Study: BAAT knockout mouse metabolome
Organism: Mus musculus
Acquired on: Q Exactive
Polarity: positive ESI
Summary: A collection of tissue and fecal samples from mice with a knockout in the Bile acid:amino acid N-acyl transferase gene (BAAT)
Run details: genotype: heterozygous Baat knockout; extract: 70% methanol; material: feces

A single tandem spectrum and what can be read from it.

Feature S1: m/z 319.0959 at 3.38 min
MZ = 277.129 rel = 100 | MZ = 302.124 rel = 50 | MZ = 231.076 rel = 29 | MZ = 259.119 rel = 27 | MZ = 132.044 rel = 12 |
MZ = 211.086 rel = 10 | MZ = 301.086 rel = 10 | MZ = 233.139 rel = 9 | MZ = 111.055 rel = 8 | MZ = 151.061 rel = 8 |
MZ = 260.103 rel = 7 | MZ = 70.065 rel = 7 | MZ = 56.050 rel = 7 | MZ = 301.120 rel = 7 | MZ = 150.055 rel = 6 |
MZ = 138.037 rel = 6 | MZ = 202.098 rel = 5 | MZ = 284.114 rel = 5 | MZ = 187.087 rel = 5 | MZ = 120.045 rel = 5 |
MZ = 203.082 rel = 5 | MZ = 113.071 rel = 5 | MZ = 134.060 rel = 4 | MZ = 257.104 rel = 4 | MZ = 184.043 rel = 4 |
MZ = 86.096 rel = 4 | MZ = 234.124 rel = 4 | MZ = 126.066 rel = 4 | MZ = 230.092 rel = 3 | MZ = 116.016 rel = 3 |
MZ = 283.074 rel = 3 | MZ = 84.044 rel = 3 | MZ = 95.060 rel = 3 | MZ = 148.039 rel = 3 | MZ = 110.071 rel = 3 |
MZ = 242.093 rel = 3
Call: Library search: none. No formula scored well. Low-mass fragments fit 111.055 C5H7N2O+, 70.065 C4H8N+, 56.050 C3H6N+.
